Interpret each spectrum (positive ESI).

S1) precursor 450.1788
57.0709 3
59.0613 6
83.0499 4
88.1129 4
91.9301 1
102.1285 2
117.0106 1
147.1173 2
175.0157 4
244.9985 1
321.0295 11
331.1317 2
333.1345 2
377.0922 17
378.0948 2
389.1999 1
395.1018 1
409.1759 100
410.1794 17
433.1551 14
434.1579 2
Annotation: Best ion formula, uncertain: C24H30ClO6+. The selected precursor is its M+1 isotope peak. Eluted at 2.2 min.

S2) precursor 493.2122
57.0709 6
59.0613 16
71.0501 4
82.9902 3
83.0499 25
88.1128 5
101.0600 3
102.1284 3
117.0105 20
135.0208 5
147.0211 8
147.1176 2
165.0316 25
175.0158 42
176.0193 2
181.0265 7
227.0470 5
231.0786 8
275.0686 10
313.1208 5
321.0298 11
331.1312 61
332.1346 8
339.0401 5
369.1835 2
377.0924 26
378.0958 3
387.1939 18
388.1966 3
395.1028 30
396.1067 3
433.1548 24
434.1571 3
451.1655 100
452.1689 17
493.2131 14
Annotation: Best ion formula, uncertain: C22H39O8P2+. Another ion of the same compound would help confirm this. Eluted at 2.3 min.
Fragment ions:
493.2131 precursor
451.1655 C19H33O8P2+ (C3H6 lost)
433.1548 C19H31O7P2+ (C3H8O lost)
395.1028 C15H25O8P2+ (C7H14 lost)
377.0924 C15H23O7P2+ (C7H16O lost)
339.0401 C11H17O8P2+ (C11H22 lost)
321.0298 C11H15O7P2+ (C11H24O lost)
313.1208 C15H22O5P+ (C7H17O3P lost)
231.0786 C10H16O4P+
227.0470 C10H12O4P+
181.0265 C5H10O5P+
175.0158 C6H8O4P+
165.0316 C5H10O4P+
147.0211 C5H8O3P+
135.0208 C4H8O3P+
83.0499 C5H7O+
57.0709 C4H9+

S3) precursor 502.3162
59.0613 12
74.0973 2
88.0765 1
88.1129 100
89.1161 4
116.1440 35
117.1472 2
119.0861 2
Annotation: Small ions: 116.1440 C7H18N+, 88.1129 C5H14N+, 59.0613 C2H7N2+. Eluted at 2.3 min.

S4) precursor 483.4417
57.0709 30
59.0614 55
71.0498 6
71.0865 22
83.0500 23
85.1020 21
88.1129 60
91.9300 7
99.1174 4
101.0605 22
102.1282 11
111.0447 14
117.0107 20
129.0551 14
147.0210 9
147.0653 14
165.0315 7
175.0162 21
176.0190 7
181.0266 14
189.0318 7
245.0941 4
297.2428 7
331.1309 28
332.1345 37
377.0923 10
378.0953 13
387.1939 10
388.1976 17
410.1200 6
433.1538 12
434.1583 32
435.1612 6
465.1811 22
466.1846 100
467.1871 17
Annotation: Best ion formula, uncertain: C30H59O4+. A better scan would help confirm this. Some main peaks are unassigned, so the spectrum may be mixed. Eluted at 2.3 min.

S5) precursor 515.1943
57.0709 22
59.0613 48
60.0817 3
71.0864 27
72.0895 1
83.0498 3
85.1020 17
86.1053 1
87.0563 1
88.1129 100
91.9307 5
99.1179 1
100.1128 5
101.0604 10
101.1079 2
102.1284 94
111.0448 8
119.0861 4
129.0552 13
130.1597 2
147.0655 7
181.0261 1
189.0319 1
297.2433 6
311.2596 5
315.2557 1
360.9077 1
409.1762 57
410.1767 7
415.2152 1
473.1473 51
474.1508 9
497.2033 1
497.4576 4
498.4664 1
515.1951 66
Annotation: Best ion formula, uncertain: C22H38NaO8P2+. Another ion of the same compound would help confirm this. Eluted at 2.3 min.

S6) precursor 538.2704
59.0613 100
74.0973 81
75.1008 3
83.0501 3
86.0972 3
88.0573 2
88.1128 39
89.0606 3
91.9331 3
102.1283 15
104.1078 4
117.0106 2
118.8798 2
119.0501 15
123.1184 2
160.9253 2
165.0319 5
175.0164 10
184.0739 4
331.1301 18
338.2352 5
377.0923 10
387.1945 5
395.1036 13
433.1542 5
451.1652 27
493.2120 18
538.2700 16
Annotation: Neutral losses: C2H7N to 493.2120. Small ions: 102.1283 C6H16N+, 88.1128 C5H14N+, 74.0973 C4H12N+, 59.0613 C2H7N2+. Eluted at 2.3 min.

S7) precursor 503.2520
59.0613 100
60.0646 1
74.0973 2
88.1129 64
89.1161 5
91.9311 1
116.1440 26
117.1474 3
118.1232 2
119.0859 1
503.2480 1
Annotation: Small ions: 116.1440 C7H18N+, 88.1129 C5H14N+, 59.0613 C2H7N2+. Eluted at 2.3 min.

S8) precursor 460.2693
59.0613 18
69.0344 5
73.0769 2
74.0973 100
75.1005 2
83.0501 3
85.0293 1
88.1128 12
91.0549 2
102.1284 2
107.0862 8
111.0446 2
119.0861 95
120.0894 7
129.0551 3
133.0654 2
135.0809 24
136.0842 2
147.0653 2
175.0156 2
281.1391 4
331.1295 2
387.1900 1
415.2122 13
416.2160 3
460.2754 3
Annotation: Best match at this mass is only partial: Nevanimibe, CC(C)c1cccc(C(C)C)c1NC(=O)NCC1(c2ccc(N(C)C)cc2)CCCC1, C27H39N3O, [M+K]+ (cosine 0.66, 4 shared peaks). Neutral losses: C2H7N to 415.2122. Small ions: 119.0861 C9H11+, 107.0862 C8H11+, 88.1128 C5H14N+, 74.0973 C4H12N+, 59.0613 C2H7N2+. Eluted at 2.3 min.

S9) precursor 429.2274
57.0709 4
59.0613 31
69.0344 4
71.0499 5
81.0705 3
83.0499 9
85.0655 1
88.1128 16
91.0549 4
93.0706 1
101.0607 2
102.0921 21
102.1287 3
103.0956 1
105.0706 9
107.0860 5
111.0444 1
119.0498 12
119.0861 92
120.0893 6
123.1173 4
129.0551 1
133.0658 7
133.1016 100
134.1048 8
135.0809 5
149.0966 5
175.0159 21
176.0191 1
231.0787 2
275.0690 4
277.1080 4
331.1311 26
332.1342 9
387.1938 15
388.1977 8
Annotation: Best ion formula, uncertain: C25H33O6+. A better scan would help confirm this. Eluted at 2.3 min.
Fragment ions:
149.0966 C10H13O+
135.0809 C9H11O+
133.1016 C10H13+
133.0658 C9H9O+
119.0861 C9H11+
119.0498 C8H7O+
107.0860 C8H11+
105.0706 C8H9+
91.0549 C7H7+
83.0499 C5H7O+
71.0499 C4H7O+

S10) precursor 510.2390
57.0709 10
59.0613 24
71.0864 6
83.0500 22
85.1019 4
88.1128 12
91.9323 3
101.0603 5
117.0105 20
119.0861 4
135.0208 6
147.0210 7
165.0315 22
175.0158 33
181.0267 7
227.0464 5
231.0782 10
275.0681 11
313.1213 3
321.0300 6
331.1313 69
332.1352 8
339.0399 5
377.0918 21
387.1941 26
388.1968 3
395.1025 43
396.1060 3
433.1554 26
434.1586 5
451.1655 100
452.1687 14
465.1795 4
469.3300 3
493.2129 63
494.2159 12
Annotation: Ion C22H42NO8P2+, likely [M+NH4]+ of C22H38O8P2; structure open. Eluted at 2.3 min.
Fragment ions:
493.2129 C22H39O8P2+ (NH3 lost)
451.1655 C19H33O8P2+ (C3H9N lost)
433.1554 C19H31O7P2+ (C3H11NO lost)
395.1025 C15H25O8P2+ (C7H17N lost)
339.0399 C11H17O8P2+ (C11H25N lost)
231.0782 C10H16O4P+
227.0464 C10H12O4P+
181.0267 C5H10O5P+
175.0158 C6H8O4P+
165.0315 C5H10O4P+
147.0210 C5H8O3P+
135.0208 C4H8O3P+
101.0603 C5H9O2+
83.0500 C5H7O+
71.0864 C5H11+
57.0709 C4H9+

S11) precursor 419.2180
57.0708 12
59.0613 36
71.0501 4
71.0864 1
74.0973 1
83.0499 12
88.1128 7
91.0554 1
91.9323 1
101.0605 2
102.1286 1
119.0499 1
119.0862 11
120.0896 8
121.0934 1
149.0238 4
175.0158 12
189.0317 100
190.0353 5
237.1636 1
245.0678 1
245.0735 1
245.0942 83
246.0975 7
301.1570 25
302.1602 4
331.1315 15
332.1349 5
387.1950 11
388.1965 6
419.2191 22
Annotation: Candidate ion formulas, none certain: C22H31N2O6+ 0.19. Neutral losses: CH4O to 387.1950. Small ions: 119.0862 C9H11+, 88.1128 C5H14N+, 59.0613 C2H7N2+, 57.0708 C4H9+. Eluted at 2.3 min.

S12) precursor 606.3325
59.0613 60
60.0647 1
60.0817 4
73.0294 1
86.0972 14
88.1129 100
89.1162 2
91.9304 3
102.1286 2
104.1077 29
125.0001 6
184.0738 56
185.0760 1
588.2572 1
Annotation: Small ions: 104.1077 C5H14NO+, 88.1129 C5H14N+, 86.0972 C5H12N+, 59.0613 C2H7N2+. Eluted at 2.3 min.

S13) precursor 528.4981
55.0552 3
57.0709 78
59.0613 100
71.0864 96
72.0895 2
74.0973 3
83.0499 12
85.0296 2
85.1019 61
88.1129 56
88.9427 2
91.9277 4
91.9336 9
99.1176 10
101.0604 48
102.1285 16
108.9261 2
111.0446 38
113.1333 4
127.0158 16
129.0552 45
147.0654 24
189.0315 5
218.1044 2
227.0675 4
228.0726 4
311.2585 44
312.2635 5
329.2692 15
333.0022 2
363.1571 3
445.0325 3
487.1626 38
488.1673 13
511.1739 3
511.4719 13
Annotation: Ion formula C32H66NO4+; adduct and structure open. Eluted at 2.3 min.
Fragment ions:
511.4719 C32H63O4+ (NH3 lost)
329.2692 C19H37O4+ (C13H29N lost)
147.0654 C6H11O4+
129.0552 C6H9O3+
113.1333 C8H17+
111.0446 C6H7O2+
101.0604 C5H9O2+
99.1176 C7H15+
85.1019 C6H13+
83.0499 C5H7O+
71.0864 C5H11+
57.0709 C4H9+

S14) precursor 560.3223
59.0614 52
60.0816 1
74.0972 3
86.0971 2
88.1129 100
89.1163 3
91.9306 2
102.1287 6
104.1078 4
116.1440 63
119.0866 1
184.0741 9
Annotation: Small ions: 116.1440 C7H18N+, 102.1287 C6H16N+, 88.1129 C5H14N+, 59.0614 C2H7N2+. Eluted at 2.3 min.

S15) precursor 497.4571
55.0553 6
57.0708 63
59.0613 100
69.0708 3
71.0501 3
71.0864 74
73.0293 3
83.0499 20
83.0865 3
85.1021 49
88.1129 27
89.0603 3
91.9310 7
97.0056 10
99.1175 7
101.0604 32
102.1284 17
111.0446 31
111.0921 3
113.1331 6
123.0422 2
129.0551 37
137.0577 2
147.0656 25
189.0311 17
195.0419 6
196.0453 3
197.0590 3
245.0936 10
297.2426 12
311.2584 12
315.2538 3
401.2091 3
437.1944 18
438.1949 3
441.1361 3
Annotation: Ion formula C31H61O4+; adduct and structure open. Eluted at 2.3 min.
Fragment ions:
311.2584 C19H35O3+ (C12H26O lost)
297.2426 C18H33O3+
147.0656 C6H11O4+
129.0551 C6H9O3+
113.1331 C8H17+
111.0446 C6H7O2+
101.0604 C5H9O2+
99.1175 C7H15+
85.1021 C6H13+
83.0499 C5H7O+
71.0864 C5H11+
57.0708 C4H9+
55.0553 C4H7+

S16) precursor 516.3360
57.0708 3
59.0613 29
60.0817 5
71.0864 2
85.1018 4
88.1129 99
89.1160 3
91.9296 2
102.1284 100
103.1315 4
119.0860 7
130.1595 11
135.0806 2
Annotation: Small ions: 130.1595 C8H20N+, 119.0860 C9H11+, 102.1284 C6H16N+, 88.1129 C5H14N+, 60.0817 C3H10N+, 59.0613 C2H7N2+. Eluted at 2.3 min.

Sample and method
Organism or sample type: Homo sapiens
Instrument: Q-Exactive
Preparation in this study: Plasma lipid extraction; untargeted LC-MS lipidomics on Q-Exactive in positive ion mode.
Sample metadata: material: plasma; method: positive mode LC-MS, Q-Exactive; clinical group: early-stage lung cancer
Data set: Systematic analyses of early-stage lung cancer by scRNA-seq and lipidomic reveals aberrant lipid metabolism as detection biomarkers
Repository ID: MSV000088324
